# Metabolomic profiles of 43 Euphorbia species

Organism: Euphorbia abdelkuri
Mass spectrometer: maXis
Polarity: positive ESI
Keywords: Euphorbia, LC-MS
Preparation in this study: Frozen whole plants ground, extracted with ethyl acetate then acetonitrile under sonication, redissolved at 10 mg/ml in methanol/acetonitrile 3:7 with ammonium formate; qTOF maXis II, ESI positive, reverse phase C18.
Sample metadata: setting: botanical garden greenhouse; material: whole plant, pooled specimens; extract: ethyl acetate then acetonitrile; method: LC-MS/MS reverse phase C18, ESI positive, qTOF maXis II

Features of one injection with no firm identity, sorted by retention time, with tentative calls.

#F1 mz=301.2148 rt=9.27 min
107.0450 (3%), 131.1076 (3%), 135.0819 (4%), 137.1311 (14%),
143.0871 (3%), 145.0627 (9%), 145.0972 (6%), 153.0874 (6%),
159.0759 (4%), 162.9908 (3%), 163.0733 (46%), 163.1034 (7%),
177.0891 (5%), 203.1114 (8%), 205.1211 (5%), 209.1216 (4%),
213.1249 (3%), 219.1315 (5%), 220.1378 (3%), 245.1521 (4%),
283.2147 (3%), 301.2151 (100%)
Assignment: Ion C20H29O2+, likely [M+H]+ of C20H28O2; structure open.

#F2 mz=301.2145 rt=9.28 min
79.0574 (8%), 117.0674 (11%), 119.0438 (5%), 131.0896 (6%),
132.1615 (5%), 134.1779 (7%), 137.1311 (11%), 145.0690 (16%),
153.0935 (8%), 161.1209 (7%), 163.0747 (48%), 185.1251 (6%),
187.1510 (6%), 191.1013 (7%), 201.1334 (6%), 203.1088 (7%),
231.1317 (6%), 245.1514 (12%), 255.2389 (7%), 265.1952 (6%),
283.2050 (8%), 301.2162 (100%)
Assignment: Mass differences fit C4H8 to 245.1514. Fragments with one fitting formula: 137.1311 C10H17+. No formula scored well. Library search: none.

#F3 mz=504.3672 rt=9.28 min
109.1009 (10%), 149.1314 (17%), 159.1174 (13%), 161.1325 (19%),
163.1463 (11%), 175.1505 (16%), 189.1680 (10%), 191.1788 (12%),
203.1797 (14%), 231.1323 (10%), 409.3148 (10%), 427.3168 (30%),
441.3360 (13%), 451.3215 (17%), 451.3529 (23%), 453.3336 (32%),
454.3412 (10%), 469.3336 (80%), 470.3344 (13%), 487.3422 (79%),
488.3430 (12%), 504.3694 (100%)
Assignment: Fragments with one fitting formula: 163.1463 C12H19+, 109.1009 C8H13+. No formula scored well. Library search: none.

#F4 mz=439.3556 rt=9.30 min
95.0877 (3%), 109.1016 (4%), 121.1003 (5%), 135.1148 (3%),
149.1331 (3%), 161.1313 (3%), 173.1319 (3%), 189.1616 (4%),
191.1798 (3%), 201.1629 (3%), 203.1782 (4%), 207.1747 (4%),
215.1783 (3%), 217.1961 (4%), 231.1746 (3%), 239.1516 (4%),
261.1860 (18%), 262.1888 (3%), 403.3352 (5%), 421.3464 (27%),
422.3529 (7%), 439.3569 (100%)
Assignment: Mass differences fit 2 H2O to 403.3352. Fragments with one fitting formula: 173.1319 C13H17+, 161.1313 C12H17+. No formula scored well. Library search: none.

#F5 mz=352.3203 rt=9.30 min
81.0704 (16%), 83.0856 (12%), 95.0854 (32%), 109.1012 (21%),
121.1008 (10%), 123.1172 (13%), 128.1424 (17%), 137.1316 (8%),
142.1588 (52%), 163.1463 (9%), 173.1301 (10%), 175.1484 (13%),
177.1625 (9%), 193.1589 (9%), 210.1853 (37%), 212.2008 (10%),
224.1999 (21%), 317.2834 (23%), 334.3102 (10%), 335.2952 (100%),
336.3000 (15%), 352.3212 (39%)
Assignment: Mass differences fit H2O to 334.3102, H2O + NH3 to 317.2834. Ion formula C22H42NO2+; adduct and structure open. A better scan would help confirm this.

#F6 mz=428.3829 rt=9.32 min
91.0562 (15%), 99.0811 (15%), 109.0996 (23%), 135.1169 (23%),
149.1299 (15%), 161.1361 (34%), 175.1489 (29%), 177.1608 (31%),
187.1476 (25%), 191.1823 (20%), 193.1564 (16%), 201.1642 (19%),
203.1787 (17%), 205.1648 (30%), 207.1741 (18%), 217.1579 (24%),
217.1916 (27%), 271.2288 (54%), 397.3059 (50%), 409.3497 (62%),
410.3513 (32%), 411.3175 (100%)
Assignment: No formula scored well. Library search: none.

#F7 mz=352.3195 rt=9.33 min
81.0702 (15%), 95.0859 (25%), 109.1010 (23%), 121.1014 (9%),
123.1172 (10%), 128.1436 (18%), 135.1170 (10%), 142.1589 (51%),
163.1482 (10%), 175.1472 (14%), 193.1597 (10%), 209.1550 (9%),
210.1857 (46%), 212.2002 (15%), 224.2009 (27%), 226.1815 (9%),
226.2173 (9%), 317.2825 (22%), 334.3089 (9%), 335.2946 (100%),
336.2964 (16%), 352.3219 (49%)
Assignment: Mass differences fit H2O + NH3 to 317.2825. Ion formula C22H42NO2+; adduct and structure open. A better scan would help confirm this.

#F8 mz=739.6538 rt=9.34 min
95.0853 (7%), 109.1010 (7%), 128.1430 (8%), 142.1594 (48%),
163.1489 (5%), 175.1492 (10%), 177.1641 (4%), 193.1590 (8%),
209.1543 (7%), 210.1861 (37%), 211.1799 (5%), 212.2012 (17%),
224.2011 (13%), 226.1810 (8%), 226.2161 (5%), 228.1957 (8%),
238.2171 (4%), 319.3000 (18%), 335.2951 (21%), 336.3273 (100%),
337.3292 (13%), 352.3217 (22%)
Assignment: Fragments with one fitting formula: 128.1430 C8H18N+, 109.1010 C8H13+, 95.0853 C7H11+. No formula scored well. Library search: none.

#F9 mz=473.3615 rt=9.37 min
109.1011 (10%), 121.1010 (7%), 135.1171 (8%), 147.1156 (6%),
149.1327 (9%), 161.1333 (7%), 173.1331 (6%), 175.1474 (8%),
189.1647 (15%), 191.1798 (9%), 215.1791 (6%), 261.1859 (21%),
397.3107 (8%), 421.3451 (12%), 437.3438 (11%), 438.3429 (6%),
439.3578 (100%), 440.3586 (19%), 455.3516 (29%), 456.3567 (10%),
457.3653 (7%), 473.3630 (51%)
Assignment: Mass differences fit H2O to 455.3516. Fragments with one fitting formula: 147.1156 C11H15+, 109.1011 C8H13+. No formula scored well. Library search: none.

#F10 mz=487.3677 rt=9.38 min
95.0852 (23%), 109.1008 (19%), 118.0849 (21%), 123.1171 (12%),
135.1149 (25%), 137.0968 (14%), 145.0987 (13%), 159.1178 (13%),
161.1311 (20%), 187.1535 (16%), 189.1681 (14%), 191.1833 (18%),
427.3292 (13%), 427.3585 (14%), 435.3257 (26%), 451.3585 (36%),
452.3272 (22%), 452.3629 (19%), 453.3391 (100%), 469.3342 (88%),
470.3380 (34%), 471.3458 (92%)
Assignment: Best ion formula, uncertain: C28H52N2NaOS+.

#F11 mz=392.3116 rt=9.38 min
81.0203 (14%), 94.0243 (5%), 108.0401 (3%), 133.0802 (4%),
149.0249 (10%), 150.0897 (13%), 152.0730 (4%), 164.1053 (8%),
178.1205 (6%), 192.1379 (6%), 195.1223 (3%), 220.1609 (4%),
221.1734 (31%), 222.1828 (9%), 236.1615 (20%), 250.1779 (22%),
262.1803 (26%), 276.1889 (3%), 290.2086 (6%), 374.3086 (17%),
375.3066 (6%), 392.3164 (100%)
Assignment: No formula scored well. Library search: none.

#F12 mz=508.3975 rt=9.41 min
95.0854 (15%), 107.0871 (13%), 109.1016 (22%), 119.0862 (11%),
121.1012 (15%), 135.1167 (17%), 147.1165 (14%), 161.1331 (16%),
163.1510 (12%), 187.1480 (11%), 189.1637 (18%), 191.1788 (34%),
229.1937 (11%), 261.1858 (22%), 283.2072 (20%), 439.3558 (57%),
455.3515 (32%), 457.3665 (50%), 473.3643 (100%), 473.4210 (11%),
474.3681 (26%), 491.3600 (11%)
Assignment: Ion formula C30H54NO5+; adduct and structure open. A better scan would help confirm this.

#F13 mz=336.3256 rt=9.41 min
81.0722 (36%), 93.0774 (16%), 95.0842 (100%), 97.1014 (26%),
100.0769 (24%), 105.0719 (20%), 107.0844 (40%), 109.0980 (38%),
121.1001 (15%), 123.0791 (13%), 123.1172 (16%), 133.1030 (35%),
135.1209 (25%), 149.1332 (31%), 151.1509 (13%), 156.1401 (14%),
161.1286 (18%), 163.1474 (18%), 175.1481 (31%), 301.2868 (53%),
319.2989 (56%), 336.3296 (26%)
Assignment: Mass differences fit NH3 to 319.2989. Tentatively the lipid FA 22:2 amide (C22H41NO, [M+H]+).

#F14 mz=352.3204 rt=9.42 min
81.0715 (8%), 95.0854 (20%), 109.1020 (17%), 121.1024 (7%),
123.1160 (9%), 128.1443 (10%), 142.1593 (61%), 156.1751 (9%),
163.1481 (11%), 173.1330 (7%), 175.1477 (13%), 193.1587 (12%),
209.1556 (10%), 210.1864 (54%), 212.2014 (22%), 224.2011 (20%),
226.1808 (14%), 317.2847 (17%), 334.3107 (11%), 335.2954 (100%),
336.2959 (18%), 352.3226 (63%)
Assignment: Fragments with one fitting formula: 123.1160 C9H15+, 95.0854 C7H11+. No formula scored well. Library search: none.

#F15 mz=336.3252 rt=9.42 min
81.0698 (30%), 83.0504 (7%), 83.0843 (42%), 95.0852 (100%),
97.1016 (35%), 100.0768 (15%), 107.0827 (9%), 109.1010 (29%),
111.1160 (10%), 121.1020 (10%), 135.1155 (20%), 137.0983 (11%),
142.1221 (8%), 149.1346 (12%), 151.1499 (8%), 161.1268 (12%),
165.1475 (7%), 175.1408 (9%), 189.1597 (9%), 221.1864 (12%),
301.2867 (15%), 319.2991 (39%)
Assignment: Mass differences fit NH3 to 319.2991, H2O + NH3 to 301.2867. Ion formula C22H42NO+; adduct and structure open. A better scan would help confirm this.

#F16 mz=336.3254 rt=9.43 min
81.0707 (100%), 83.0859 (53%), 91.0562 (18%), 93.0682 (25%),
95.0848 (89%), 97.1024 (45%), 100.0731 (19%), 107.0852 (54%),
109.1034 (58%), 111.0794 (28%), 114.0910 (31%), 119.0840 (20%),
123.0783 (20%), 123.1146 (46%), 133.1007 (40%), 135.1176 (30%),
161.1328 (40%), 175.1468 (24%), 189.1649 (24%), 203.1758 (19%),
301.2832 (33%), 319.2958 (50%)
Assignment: Ion formula C22H42NO+; adduct and structure open. A better scan would help confirm this.

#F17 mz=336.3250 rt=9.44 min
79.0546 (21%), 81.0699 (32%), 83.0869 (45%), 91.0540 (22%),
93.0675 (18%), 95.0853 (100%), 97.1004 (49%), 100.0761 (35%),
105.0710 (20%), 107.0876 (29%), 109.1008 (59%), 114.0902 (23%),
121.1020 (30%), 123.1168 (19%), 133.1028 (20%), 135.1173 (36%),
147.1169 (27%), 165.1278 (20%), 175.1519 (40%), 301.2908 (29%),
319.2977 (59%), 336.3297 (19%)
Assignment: Mass differences fit NH3 to 319.2977. Ion formula C22H42NO+; adduct and structure open. A better scan would help confirm this.

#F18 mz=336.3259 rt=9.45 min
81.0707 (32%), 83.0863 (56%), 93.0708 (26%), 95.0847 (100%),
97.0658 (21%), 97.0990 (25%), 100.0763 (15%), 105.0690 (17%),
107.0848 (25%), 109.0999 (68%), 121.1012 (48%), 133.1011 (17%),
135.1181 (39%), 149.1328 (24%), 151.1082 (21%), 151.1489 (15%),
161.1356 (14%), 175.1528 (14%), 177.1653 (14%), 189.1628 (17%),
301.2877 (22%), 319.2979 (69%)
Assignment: Mass differences fit NH3 to 319.2979, H2O + NH3 to 301.2877. Ion formula C22H42NO+; adduct and structure open. A better scan would help confirm this.

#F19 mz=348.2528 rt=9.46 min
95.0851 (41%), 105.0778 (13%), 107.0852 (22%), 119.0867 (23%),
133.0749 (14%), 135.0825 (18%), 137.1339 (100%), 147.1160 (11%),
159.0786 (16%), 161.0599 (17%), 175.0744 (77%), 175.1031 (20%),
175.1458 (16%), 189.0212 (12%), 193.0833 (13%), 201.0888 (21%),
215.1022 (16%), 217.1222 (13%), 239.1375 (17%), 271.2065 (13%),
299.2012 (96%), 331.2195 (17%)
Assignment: Ion formula C21H34NO3+; adduct and structure open. A better scan would help confirm this.

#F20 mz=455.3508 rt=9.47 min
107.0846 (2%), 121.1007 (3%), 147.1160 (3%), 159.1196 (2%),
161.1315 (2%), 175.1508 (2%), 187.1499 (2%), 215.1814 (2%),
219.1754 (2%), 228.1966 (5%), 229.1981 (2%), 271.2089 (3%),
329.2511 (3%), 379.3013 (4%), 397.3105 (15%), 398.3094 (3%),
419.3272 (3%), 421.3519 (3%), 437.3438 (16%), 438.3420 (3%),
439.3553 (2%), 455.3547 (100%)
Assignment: Fragments with one fitting formula: 161.1315 C12H17+, 147.1160 C11H15+, 107.0846 C8H11+. No formula scored well. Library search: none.

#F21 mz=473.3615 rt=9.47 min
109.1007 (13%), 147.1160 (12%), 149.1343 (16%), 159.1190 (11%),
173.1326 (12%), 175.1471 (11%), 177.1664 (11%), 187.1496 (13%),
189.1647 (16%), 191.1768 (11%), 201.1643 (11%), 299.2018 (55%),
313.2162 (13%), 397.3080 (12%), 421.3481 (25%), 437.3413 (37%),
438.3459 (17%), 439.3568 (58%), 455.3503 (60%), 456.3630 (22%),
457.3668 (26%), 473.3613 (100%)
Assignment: Mass differences fit H2O to 455.3503, 2 H2O to 437.3413. Fragments with one fitting formula: 147.1160 C11H15+, 109.1007 C8H13+. Candidate ion formulas, none certain: C27H53O4S+ (66% of fragment height). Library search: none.

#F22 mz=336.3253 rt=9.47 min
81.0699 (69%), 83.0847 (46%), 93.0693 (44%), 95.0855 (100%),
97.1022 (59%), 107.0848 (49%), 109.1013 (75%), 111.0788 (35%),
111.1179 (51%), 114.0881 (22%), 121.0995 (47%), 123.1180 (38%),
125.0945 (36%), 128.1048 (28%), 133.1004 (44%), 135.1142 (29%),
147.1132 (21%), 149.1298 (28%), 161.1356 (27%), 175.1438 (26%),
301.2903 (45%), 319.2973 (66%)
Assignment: Mass differences fit NH3 to 319.2973. Ion formula C22H42NO+; adduct and structure open. A better scan would help confirm this.
